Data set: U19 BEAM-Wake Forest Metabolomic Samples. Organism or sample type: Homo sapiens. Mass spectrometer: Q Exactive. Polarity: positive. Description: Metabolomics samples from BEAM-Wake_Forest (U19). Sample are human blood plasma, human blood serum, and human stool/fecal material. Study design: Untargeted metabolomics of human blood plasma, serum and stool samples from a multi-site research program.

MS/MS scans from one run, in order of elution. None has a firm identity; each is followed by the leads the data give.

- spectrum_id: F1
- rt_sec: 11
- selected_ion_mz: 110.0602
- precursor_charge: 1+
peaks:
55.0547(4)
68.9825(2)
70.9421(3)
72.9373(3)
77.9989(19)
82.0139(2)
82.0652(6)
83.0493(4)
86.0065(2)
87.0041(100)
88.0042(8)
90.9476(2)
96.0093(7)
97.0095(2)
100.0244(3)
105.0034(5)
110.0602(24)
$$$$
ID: The ion is C6H8NO+. A better scan would help confirm this. Some main peaks are unassigned, so the spectrum may be mixed.

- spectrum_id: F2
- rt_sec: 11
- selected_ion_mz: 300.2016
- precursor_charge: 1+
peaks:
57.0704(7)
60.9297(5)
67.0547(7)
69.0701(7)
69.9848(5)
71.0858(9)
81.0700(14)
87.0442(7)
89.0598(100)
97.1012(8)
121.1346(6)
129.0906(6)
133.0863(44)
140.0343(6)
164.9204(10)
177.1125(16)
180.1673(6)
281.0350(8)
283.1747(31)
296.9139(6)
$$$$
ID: [M+NH4]+ of C12H26O7; best candidate, uncertain: Hexaethylene glycol, OCCOCCOCCOCCOCCOCCO. Likely class: Organooxygen compounds.
Candidates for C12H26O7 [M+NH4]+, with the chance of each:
Hexaethylene glycol, OCCOCCOCCOCCOCCOCCO 0.65
not listed 0.35
Peak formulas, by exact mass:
57.0704: C4H9+
67.0547: C5H7+
69.0701: C5H9+
71.0858: C5H11+
81.0700: C6H9+
87.0442: C4H7O2+
89.0598: C4H9O2+
97.1012: C7H13+
129.0906: C7H13O2+ (loss of C5H17NO5)
133.0863: C6H13O3+ (loss of C6H17NO4)
283.1747: C12H27O7+ (loss of NH3)

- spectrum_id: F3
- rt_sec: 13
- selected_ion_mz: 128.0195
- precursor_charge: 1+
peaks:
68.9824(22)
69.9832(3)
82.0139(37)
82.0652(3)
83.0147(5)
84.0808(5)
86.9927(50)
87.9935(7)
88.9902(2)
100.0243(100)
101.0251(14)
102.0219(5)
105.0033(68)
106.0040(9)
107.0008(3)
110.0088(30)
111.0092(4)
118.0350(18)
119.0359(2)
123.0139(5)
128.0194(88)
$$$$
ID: Reads as magnesium adduct ion (MgC3H6NO3+).

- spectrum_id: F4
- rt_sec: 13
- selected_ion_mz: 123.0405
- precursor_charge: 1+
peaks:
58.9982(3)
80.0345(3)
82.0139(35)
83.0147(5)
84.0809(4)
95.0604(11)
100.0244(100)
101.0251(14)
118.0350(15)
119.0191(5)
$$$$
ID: Reads as magnesium adduct ion (MgC4H7N2O+).

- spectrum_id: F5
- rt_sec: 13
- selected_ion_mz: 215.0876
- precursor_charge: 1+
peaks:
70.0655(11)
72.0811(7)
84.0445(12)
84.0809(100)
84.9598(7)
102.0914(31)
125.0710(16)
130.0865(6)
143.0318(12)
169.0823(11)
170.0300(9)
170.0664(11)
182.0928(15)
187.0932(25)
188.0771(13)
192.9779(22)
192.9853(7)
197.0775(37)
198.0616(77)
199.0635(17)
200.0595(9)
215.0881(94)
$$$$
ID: Losses from the precursor: NH3 to 198.0616, H2O to 197.0775, HCN to 188.0771, CO to 187.0932. No confident formula. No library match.

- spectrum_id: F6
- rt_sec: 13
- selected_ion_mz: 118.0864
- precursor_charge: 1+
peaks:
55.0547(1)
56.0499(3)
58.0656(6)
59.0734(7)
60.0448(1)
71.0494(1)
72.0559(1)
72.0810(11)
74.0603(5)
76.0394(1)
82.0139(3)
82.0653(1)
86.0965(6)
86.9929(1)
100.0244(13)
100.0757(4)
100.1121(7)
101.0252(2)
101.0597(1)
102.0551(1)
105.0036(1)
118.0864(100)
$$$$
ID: The ion is C5H12NO2+.
Peak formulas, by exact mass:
55.0547: C4H7+ (loss of CH5NO2)
56.0499: C3H6N+ (loss of C2H6O2)
58.0656: C3H8N+ (loss of C2H4O2)
60.0448: C2H6NO+ (loss of C3H6O)
71.0494: C4H7O+ (loss of CH5NO)
72.0810: C4H10N+ (loss of CH2O2)
74.0603: C3H8NO+ (loss of C2H4O)
76.0394: C2H6NO2+ (loss of C3H6)
82.0653: C5H8N+ (loss of 2 H2O)
100.0757: C5H10NO+ (loss of H2O)
101.0597: C5H9O2+ (loss of NH3)
102.0551: C4H8NO2+ (loss of CH4)
118.0864: C5H12NO2+ (precursor)

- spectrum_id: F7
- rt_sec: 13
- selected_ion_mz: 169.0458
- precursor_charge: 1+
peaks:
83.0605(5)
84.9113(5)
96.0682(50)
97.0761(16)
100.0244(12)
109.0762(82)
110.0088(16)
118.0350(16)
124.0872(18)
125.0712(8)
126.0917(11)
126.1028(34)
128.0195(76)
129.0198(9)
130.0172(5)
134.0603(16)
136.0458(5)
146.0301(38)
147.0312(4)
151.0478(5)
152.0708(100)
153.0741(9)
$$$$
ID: Reads as magnesium adduct ion (MgC5H9N2O3+). A better scan would help confirm this.

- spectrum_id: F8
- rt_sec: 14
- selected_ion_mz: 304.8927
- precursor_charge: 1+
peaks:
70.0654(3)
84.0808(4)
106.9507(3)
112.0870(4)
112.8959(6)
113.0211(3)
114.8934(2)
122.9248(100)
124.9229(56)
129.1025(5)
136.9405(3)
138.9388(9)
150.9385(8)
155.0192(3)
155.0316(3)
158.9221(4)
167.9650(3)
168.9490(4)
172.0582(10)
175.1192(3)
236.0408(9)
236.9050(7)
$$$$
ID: Reads as inorganic or metal-containing ion. A better scan would help confirm this.

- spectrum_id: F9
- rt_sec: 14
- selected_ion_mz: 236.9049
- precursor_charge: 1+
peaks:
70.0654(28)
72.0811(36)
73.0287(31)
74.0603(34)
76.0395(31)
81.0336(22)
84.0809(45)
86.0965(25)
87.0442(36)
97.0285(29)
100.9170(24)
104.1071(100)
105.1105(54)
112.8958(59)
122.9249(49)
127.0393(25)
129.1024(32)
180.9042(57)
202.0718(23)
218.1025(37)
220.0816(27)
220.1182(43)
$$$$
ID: No confident formula. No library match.

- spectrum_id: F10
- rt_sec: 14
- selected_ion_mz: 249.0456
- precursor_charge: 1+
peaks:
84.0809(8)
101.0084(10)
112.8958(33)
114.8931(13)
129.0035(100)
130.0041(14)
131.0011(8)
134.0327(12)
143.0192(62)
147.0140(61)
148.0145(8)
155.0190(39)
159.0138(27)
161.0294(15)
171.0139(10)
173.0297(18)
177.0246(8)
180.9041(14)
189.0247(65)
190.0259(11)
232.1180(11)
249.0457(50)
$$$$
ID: Losses from the precursor: C2H4O2 to 189.0247. No confident formula. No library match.

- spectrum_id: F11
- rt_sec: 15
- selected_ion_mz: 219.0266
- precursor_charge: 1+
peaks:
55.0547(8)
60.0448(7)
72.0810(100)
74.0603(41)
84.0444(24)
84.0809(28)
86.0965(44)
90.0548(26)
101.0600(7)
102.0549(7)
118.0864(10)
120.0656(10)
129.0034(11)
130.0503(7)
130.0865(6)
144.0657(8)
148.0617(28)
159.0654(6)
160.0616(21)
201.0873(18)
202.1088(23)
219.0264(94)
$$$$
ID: Small ions: 130.0503 C5H8NO3+, 102.0549 C4H8NO2+, 90.0548 C3H8NO2+, 84.0444 C4H6NO+, 74.0603 C3H8NO+, 60.0448 C2H6NO+. No confident formula. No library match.

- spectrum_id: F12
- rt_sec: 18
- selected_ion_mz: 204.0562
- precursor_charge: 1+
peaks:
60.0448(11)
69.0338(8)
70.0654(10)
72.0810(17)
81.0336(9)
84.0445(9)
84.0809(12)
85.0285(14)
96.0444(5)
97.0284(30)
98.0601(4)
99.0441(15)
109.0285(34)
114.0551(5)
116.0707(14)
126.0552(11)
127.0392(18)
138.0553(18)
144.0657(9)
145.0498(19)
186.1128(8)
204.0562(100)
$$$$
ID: Small ions: 144.0657 C6H10NO3+, 127.0392 C6H7O3+, 126.0552 C6H8NO2+. No confident formula. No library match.

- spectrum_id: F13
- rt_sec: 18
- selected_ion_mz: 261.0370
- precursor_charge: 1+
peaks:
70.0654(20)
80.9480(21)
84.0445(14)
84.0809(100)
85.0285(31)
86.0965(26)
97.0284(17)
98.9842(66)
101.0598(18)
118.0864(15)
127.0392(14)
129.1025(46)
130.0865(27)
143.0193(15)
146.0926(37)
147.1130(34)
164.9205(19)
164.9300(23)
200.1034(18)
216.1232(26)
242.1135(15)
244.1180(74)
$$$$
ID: Losses from the precursor: C6H10O5 to 98.9842. Small ions: 127.0392 C6H7O3+, 101.0598 C5H9O2+, 97.0284 C5H5O2+, 85.0285 C4H5O2+, 84.0809 C5H10N+, 84.0445 C4H6NO+, 70.0654 C4H8N+. No confident formula. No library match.

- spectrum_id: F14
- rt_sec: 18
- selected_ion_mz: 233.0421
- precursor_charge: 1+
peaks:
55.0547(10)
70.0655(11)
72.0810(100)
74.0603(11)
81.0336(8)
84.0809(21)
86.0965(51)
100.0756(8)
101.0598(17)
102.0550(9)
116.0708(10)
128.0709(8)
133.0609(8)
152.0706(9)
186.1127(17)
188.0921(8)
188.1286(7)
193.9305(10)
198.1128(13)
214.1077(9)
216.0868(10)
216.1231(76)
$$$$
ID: Small ions: 128.0709 C6H10NO2+, 116.0708 C5H10NO2+, 102.0550 C4H8NO2+, 100.0756 C5H10NO+, 84.0809 C5H10N+, 81.0336 C5H5O+, 74.0603 C3H8NO+, 72.0810 C4H10N+, 70.0655 C4H8N+, 55.0547 C4H7+. No confident formula. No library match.

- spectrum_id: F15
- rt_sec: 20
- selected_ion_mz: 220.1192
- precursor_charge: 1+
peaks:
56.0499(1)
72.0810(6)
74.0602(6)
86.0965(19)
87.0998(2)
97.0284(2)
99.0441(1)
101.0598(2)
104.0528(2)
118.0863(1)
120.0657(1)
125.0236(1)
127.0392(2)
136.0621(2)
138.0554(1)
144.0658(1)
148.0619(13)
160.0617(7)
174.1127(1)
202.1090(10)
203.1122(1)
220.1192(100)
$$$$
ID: The ion is C10H14N5O+. Likely class: Imidazopyrimidines.
Peak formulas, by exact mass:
56.0499: C3H6N+ (loss of C7H8N4O)
72.0810: C4H10N+ (loss of C6H4N4O)
74.0602: C3H8NO+ (loss of C7H6N4)
136.0621: C5H6N5+ (loss of C5H8O)
148.0619: C6H6N5+ (loss of C4H8O)
160.0617: C7H6N5+ (loss of C3H8O)
202.1090: C10H12N5+ (loss of H2O)
220.1192: C10H14N5O+ (precursor)

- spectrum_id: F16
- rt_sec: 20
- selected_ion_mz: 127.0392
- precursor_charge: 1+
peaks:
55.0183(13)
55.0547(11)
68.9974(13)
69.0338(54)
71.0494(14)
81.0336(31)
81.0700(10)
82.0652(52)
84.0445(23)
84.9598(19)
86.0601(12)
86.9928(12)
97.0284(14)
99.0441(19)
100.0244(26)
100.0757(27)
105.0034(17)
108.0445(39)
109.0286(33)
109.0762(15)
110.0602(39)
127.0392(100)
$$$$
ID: Losses from the precursor: H2O to 109.0286, CO to 99.0441, CH2O to 97.0284, CH2O2 to 81.0336. Small ions: 109.0286 C6H5O2+, 99.0441 C5H7O2+, 97.0284 C5H5O2+, 81.0336 C5H5O+, 71.0494 C4H7O+, 69.0338 C4H5O+, 55.0547 C4H7+, 55.0183 C3H3O+. No confident formula. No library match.

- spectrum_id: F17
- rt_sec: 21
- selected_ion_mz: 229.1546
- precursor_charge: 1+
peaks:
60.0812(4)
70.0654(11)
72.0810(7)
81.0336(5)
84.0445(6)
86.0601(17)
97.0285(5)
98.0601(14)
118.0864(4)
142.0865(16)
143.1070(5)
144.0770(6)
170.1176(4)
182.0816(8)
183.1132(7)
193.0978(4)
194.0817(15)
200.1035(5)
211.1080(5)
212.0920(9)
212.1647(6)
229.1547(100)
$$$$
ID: Ion formula probably C11H21N2O3+.
Peak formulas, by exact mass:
60.0812: C3H10N+ (loss of C8H11NO3)
70.0654: C4H8N+ (loss of C7H13NO3)
72.0810: C4H10N+ (loss of C7H11NO3)
81.0336: C5H5O+ (loss of C6H16N2O2)
84.0445: C4H6NO+ (loss of C7H15NO2)
86.0601: C4H8NO+ (loss of C7H13NO2)
97.0285: C5H5O2+ (loss of C6H16N2O)
98.0601: C5H8NO+ (loss of C6H13NO2)
118.0864: C5H12NO2+ (loss of C6H9NO)
142.0865: C7H12NO2+ (loss of C4H9NO)
143.1070: C8H15O2+ (loss of C3H6N2O)
170.1176: C9H16NO2+ (loss of C2H5NO)
183.1132: C9H15N2O2+ (loss of C2H6O)
229.1547: C11H21N2O3+ (precursor)

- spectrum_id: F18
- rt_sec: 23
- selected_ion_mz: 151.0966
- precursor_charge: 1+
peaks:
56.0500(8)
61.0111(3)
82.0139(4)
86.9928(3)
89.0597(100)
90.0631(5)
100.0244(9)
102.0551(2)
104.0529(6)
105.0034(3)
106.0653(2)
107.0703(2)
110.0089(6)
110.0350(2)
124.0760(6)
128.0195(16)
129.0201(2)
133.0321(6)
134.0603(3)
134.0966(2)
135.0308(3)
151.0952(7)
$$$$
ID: [M+H]+ of C6H14O4, probably Triethylene glycol, OCCOCCOCCO. Likely class: Organooxygen compounds.
Candidates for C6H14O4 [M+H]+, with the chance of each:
Triethylene glycol, OCCOCCOCCO 0.76
not listed 0.24
Peak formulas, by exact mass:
89.0597: C4H9O2+ (loss of C2H6O2)
151.0952: C6H15O4+ (precursor)

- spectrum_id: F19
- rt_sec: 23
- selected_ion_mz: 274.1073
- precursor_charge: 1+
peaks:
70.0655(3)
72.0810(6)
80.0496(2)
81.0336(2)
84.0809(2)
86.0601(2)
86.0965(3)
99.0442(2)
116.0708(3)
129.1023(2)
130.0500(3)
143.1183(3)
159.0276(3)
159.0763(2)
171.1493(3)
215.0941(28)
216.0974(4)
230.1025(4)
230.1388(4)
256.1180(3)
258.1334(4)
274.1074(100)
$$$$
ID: Ion formula probably C15H16NO4+. The call may need more than this one scan.
Peak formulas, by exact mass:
70.0655: C4H8N+
72.0810: C4H10N+
80.0496: C5H6N+ (loss of C10H10O4)
81.0336: C5H5O+ (loss of C10H11NO3)
84.0809: C5H10N+ (loss of C10H6O4)
86.0601: C4H8NO+ (loss of C11H8O3)
99.0442: C5H7O2+ (loss of C10H9NO2)
116.0708: C5H10NO2+ (loss of C10H6O2)
130.0500: C5H8NO3+ (loss of C10H8O)
215.0941: C13H13NO2+•
274.1074: C15H16NO4+ (precursor)

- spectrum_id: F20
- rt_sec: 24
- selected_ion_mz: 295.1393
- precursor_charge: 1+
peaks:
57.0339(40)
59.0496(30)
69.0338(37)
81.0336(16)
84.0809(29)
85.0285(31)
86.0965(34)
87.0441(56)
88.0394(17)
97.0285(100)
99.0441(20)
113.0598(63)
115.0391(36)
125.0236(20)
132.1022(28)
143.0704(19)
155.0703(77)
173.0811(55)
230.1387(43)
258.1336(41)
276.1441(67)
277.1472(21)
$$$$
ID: Small ions: 173.0811 C8H13O4+, 143.0704 C7H11O3+, 132.1022 C6H14NO2+, 115.0391 C5H7O3+, 113.0598 C6H9O2+, 99.0441 C5H7O2+, 88.0394 C3H6NO2+, 87.0441 C4H7O2+, 86.0965 C5H12N+, 85.0285 C4H5O2+, 84.0809 C5H10N+, 81.0336 C5H5O+, 69.0338 C4H5O+, 59.0496 C3H7O+, 57.0339 C3H5O+. No confident formula. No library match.

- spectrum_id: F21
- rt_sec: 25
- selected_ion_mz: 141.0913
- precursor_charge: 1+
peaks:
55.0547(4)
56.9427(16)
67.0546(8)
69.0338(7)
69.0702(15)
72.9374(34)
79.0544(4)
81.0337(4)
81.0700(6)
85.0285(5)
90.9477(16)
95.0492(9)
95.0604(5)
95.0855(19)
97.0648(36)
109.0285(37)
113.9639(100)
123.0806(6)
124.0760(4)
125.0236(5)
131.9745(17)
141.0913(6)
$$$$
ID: C8H13O2+; most likely C8H12O2 as [M+H]+. No structure assigned. Some main peaks are unassigned, so the spectrum may be mixed.

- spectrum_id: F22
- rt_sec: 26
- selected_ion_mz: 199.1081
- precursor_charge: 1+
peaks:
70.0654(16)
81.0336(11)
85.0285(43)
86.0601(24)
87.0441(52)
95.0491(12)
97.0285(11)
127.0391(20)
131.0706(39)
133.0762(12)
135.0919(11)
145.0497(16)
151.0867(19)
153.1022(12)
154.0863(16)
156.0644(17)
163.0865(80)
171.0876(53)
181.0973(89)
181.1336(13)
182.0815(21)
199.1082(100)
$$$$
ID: Losses from the precursor: NH3 to 182.0815, H2O to 181.0973, 2 H2O to 163.0865, C5H7NO3 to 70.0654. Small ions: 171.0876 C6H11N4O2+, 154.0863 C8H12NO2+, 153.1022 C8H13N2O+, 151.0867 C8H11N2O+, 135.0919 C8H11N2+, 133.0762 C8H9N2+, 131.0706 C6H11O3+, 127.0391 C6H7O3+, 97.0285 C5H5O2+, 95.0491 C6H7O+, 87.0441 C4H7O2+, 86.0601 C4H8NO+, 85.0285 C4H5O2+, 81.0336 C5H5O+, 70.0654 C4H8N+. No confident formula. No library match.
